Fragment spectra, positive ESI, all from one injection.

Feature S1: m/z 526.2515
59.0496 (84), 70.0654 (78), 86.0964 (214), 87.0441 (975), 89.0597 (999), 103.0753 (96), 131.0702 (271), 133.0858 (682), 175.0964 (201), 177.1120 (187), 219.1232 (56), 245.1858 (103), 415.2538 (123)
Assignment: Small ions: 131.0702 C6H11O3+, 103.0753 C5H11O2+, 89.0597 C4H9O2+, 87.0441 C4H7O2+, 86.0964 C5H12N+, 70.0654 C4H8N+, 59.0496 C3H7O+. Often a marker: 89.0597 (polyethylene glycol unit), 86.0964 (leucine or isoleucine immonium); isomers are possible. Formula: undetermined. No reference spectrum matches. tR 2.3 min.

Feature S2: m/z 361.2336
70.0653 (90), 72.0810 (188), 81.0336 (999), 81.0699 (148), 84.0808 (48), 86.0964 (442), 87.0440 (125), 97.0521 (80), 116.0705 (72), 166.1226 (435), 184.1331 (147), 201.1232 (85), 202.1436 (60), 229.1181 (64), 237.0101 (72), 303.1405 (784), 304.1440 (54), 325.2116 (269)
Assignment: Losses from the precursor: 2 H2O to 325.2116. Small ions: 166.1226 C10H16NO+, 116.0705 C5H10NO2+, 87.0440 C4H7O2+, 86.0964 C5H12N+, 81.0699 C6H9+, 81.0336 C5H5O+, 72.0810 C4H10N+, 70.0653 C4H8N+. Often a marker: 86.0964 (leucine or isoleucine immonium); isomers are possible. Formula: undetermined. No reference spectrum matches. tR 2.3 min.

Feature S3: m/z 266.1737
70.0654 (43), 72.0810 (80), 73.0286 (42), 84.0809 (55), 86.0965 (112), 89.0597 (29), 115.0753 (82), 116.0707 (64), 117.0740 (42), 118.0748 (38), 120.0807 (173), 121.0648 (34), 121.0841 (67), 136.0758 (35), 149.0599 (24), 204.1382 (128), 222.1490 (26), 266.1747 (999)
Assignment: Ion formula probably C15H24NO3+. A better scan would help confirm this. tR 2.3 min.
Assigned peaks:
  266.1747: precursor
  222.1490: C13H20NO2+
  204.1382: C13H18NO+
  149.0599: C9H9O2+
  136.0758: C8H10NO+
  121.0648: C8H9O+
  120.0807: C8H10N+
  116.0707: C5H10NO2+
  115.0753: C6H11O2+
  86.0965: C5H12N+
  84.0809: C5H10N+
  73.0286: C3H5O2+
  72.0810: C4H10N+
  70.0654: C4H8N+

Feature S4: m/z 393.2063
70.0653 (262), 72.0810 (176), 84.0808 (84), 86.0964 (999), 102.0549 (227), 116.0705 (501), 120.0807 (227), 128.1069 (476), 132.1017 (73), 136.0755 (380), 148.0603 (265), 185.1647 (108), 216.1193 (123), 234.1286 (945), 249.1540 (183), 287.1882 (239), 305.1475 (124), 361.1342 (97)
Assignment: Small ions: 136.0755 C8H10NO+, 128.1069 C7H14NO+, 120.0807 C8H10N+, 116.0705 C5H10NO2+, 102.0549 C4H8NO2+, 86.0964 C5H12N+, 84.0808 C5H10N+, 72.0810 C4H10N+, 70.0653 C4H8N+. Often a marker: 136.0755 (tyrosine immonium), 120.0807 (phenylalanine immonium), 86.0964 (leucine or isoleucine immonium); isomers are possible. Formula: undetermined. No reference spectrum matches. tR 2.2 min.

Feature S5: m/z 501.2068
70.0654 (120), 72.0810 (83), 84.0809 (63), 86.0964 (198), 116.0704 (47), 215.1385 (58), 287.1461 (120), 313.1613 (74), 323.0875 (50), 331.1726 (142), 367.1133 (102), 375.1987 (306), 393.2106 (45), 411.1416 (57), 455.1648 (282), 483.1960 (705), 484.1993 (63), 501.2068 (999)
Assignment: Losses from the precursor: H2O to 483.1960, C2H6O to 455.1648. Ranked ion formulas (unconfirmed): C22H33N2O11+ (90% of fragment height). The first would be C22H32N2O11 as [M+H]+. Under C22H33N2O11+: fragment formulas: 483.1960 C22H31N2O10+, 455.1648 C20H27N2O10+, 411.1416 C18H23N2O9+, 367.1133 C16H19N2O8+, 331.1726 C11H27N2O9+, 323.0875 C14H15N2O7+, 313.1613 C11H25N2O8+, 287.1461 C9H23N2O8+, 215.1385 C10H19N2O3+, 116.0704 C5H10NO2+, 86.0964 C5H12N+, 84.0809 C5H10N+, 72.0810 C4H10N+, 70.0654 C4H8N+. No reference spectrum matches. tR 2.3 min.

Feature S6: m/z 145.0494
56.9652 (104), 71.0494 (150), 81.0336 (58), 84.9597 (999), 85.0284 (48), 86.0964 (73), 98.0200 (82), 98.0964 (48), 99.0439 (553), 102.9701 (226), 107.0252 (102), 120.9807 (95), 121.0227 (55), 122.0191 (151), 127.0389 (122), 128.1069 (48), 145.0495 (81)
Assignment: Ion formula probably C6H9O4+. Possibly formed in the source. Much of the strong signal is not assigned to this ion. tR 2.2 min.

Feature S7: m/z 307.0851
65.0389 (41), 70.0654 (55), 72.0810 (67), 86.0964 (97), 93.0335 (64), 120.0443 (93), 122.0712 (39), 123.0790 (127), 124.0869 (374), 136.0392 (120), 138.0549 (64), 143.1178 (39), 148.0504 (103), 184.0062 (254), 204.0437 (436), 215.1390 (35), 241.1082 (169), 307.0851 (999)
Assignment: [M+H]+ of C13H14N4O3S, probably Cc1cc(C)nc(NS(=O)(=O)c2ccc(NC=O)cc2)n1. tR 2.3 min.
Assigned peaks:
  307.0851: precursor
  241.1082: C13H13N4O+
  204.0437: C6H10N3O3S+
  184.0062: C7H6NO3S+
  148.0504: C7H6N3O+
  138.0549: C7H8NO2+
  136.0392: C7H6NO2+
  124.0869: C6H10N3+
  123.0790: C6H9N3+•
  122.0712: C6H8N3+
  120.0443: C7H6NO+
  93.0335: C6H5O+
  72.0810: C4H10N+
  70.0654: C4H8N+
  65.0389: C5H5+
Chance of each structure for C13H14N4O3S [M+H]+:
  0.72 Cc1cc(C)nc(NS(=O)(=O)c2ccc(NC=O)cc2)n1
  0.28 none of these

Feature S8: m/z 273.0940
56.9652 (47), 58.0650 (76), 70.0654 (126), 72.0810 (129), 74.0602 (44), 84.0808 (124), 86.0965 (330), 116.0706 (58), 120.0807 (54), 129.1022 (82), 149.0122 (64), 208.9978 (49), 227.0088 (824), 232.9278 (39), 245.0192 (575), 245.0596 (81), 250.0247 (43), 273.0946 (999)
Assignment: Reads as inorganic or metal-containing ion. A better scan would help confirm this. tR 2.3 min.

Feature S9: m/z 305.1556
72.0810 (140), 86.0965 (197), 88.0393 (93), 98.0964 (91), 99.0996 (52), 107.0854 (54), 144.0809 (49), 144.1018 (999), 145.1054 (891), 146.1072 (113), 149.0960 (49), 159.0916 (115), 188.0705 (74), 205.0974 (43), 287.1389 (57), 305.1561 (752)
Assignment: Small ions: 107.0854 C8H11+, 98.0964 C6H12N+, 88.0393 C3H6NO2+, 86.0965 C5H12N+, 72.0810 C4H10N+. Often a marker: 86.0965 (leucine or isoleucine immonium); isomers are possible. Formula: undetermined. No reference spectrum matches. tR 2.2 min.

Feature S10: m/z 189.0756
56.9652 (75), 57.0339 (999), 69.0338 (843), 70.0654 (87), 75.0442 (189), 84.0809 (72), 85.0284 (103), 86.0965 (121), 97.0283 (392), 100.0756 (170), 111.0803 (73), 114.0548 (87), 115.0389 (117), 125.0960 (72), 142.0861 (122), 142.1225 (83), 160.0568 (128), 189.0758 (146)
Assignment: Losses from the precursor: C5H8O4 to 57.0339. Small ions: 115.0389 C5H7O3+, 114.0548 C5H8NO2+, 111.0803 C7H11O+, 97.0283 C5H5O2+, 85.0284 C4H5O2+, 84.0809 C5H10N+, 75.0442 C3H7O2+, 70.0654 C4H8N+, 69.0338 C4H5O+, 57.0339 C3H5O+. Formula: undetermined. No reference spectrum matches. tR 2.3 min.

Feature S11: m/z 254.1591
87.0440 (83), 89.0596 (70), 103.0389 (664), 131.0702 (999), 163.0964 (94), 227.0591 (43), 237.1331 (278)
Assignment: Tentatively ethyl 2-[2-[2-(2-hydroxyethoxy)ethoxy]ethoxy]acetate, CCOC(=O)COCCOCCOCCO (C10H20O6, [M+NH4]+). Class: Carboxylic acids and derivatives. tR 2.3 min.
Assigned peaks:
  237.1331: C10H21O6+
  163.0964: C7H15O4+
  131.0702: C6H11O3+
  103.0389: C4H7O3+
  89.0596: C4H9O2+
  87.0440: C4H7O2+
Chance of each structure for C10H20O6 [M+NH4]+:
  0.60 ethyl 2-[2-[2-(2-hydroxyethoxy)ethoxy]ethoxy]acetate, CCOC(=O)COCCOCCOCCO
  0.40 none of these

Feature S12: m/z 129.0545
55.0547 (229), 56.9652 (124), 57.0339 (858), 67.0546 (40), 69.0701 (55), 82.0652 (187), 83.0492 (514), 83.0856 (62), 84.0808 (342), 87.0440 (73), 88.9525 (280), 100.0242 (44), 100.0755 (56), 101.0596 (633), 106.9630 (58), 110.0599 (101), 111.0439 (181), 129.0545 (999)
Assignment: Losses from the precursor: H2O to 111.0439, CO to 101.0596, CH2O2 to 83.0492, C2H2O3 to 55.0547. Small ions: 111.0439 C6H7O2+, 101.0596 C5H9O2+, 87.0440 C4H7O2+, 83.0492 C5H7O+, 69.0701 C5H9+, 57.0339 C3H5O+, 55.0547 C4H7+. Formula: undetermined. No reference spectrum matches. tR 2.3 min.

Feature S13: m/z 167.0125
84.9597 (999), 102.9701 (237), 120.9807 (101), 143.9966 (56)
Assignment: Reads as calcium adduct ion (CaC5H7N2O2+). tR 2.2 min.

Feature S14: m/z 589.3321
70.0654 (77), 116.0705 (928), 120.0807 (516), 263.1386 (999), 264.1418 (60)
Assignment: Small ions: 120.0807 C8H10N+, 116.0705 C5H10NO2+, 70.0654 C4H8N+. Often a marker: 120.0807 (phenylalanine immonium); isomers are possible. Formula: undetermined. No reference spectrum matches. tR 2.1 min.

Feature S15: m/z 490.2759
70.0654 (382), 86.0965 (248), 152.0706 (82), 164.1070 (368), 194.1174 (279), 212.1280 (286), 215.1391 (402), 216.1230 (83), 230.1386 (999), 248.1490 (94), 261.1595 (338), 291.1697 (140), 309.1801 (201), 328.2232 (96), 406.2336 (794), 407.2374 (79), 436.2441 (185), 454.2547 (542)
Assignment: Likely formula C22H39N3O9 ([M+H]+, ion C22H40N3O9+). Class: Carboxylic acids and derivatives. tR 2.3 min.
Assigned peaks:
  454.2547: C22H36N3O7+
  436.2441: C22H34N3O6+
  406.2336: C21H32N3O5+
  328.2232: C16H30N3O4+
  309.1801: C16H25N2O4+
  261.1595: C15H21N2O2+
  248.1490: C11H22NO5+
  230.1386: C11H20NO4+
  216.1230: C10H18NO4+
  215.1391: C10H19N2O3+
  212.1280: C11H18NO3+
  194.1174: C11H16NO2+
  164.1070: C10H14NO+
  152.0706: C8H10NO2+
  86.0965: C5H12N+
  70.0654: C4H8N+

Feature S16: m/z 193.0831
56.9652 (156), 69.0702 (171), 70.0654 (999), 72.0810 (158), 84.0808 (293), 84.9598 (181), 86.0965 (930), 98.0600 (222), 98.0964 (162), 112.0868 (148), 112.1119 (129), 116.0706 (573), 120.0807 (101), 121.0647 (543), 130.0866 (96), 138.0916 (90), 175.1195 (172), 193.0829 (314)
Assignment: Small ions: 130.0866 C6H12NO2+, 121.0647 C8H9O+, 120.0807 C8H10N+, 116.0706 C5H10NO2+, 112.0868 C5H10N3+, 98.0600 C5H8NO+, 86.0965 C5H12N+, 72.0810 C4H10N+, 69.0702 C5H9+. Often a marker: 86.0965 (leucine or isoleucine immonium); isomers are possible. Formula: undetermined. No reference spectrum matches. tR 2.3 min.

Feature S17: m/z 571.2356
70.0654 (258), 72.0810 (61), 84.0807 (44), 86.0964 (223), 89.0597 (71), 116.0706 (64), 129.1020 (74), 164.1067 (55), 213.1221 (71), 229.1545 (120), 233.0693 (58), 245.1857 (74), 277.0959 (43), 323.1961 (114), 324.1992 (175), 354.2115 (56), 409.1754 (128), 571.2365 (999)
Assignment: Small ions: 116.0706 C5H10NO2+, 89.0597 C4H9O2+, 86.0964 C5H12N+, 84.0807 C5H10N+, 72.0810 C4H10N+, 70.0654 C4H8N+. Often a marker: 89.0597 (polyethylene glycol unit), 86.0964 (leucine or isoleucine immonium), 84.0807 (lysine or pipecolate immonium); isomers are possible. Formula: undetermined. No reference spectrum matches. tR 2.3 min.

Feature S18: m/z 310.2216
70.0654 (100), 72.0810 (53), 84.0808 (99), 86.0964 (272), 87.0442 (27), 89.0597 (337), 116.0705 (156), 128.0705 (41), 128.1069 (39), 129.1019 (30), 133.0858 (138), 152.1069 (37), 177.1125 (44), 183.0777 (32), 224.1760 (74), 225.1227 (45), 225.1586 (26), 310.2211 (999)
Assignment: Ion formula probably C14H32NO6+. A better scan would help confirm this. tR 2.2 min.
Assigned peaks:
  310.2211: precursor
  177.1125: C8H17O4+
  152.1069: C9H14NO+
  128.1069: C7H14NO+
  128.0705: C6H10NO2+
  116.0705: C5H10NO2+
  89.0597: C4H9O2+
  87.0442: C4H7O2+
  86.0964: C5H12N+
  84.0808: C5H10N+
  72.0810: C4H10N+
  70.0654: C4H8N+

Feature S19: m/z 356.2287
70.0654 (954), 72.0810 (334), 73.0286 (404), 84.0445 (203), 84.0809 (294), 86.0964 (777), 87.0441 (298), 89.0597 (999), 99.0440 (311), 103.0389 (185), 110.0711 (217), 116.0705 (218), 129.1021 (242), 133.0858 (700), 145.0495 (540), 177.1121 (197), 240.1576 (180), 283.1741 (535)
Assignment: Ion formula probably C15H34NO8+. Another ion of the same compound would help confirm this. tR 2.3 min.
Assigned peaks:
  283.1741: C12H27O7+
  177.1121: C8H17O4+
  145.0495: C6H9O4+
  116.0705: C5H10NO2+
  103.0389: C4H7O3+
  99.0440: C5H7O2+
  89.0597: C4H9O2+
  87.0441: C4H7O2+
  86.0964: C5H12N+
  84.0809: C5H10N+
  84.0445: C4H6NO+
  73.0286: C3H5O2+
  72.0810: C4H10N+
  70.0654: C4H8N+

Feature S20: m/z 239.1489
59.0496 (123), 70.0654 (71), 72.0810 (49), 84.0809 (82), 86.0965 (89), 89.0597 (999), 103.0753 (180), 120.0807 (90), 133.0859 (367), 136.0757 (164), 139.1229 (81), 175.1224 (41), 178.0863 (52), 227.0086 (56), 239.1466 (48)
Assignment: Likely formula C10H22O6 ([M+H]+, ion C10H23O6+). tR 2.3 min.
Assigned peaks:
  239.1466: precursor
  103.0753: C5H11O2+
  89.0597: C4H9O2+
  59.0496: C3H7O+
Chance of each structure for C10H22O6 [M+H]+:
  0.43 pentaethylene glycol, OCCOCCOCCOCCOCCO
  0.57 none of these

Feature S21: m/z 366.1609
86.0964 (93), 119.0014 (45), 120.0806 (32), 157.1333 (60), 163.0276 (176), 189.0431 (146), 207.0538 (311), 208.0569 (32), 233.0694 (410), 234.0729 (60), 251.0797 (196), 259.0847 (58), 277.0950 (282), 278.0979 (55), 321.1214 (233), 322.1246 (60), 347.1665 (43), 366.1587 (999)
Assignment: Small ions: 120.0806 C8H10N+, 86.0964 C5H12N+. Often a marker: 86.0964 (leucine or isoleucine immonium); isomers are possible. Formula: undetermined. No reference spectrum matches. tR 2.1 min.

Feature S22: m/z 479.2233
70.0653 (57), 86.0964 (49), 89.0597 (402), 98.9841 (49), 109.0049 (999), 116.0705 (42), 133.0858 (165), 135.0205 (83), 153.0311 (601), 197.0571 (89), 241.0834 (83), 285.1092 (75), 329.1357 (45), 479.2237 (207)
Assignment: Likely formula C18H39O12P ([M+H]+, ion C18H40O12P+). tR 2.3 min.
Assigned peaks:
  479.2237: precursor
  329.1357: C12H26O8P+
  285.1092: C10H22O7P+
  241.0834: C8H18O6P+
  197.0571: C6H14O5P+
  153.0311: C4H10O4P+
  135.0205: C4H8O3P+
  109.0049: C2H6O3P+
  98.9841: H4O4P+
  89.0597: C4H9O2+
Chance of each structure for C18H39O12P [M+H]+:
  0.16 O=P(O)(O)CCOCCOCCOCCOCCOCCOCCOCCOCCO (in silico)
  0.10 tris[2-[2-(2-hydroxyethoxy)ethoxy]ethyl] phosphite, OCCOCCOCCOP(OCCOCCOCCO)OCCOCCOCCO
  0.74 none of these

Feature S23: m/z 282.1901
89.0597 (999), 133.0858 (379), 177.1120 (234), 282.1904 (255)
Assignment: [M+NH4]+ of C12H24O6, probably 18-Crown-6, C1COCCOCCOCCOCCOCCO1. tR 2.2 min.
Assigned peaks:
  282.1904: precursor
  177.1120: C8H17O4+
  89.0597: C4H9O2+
Chance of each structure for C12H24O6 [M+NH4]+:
  0.79 18-Crown-6, C1COCCOCCOCCOCCOCCO1
  0.21 none of these

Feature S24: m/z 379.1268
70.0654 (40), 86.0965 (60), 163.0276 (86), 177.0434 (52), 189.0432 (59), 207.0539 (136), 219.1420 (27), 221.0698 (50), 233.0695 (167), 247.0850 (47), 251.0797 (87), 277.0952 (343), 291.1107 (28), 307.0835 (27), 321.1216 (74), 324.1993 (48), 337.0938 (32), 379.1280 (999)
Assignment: Reads as metal adduct ion. tR 2.2 min.

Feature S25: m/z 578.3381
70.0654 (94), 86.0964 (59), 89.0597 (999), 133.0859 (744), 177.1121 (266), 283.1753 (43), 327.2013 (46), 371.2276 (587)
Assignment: Likely formula C28H44N6O7 ([M+H]+, ion C28H45N6O7+). What was isolated is the M+1 isotope of that ion. tR 2.3 min.

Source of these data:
Species: Homo sapiens
Instrument: Q Exactive
Study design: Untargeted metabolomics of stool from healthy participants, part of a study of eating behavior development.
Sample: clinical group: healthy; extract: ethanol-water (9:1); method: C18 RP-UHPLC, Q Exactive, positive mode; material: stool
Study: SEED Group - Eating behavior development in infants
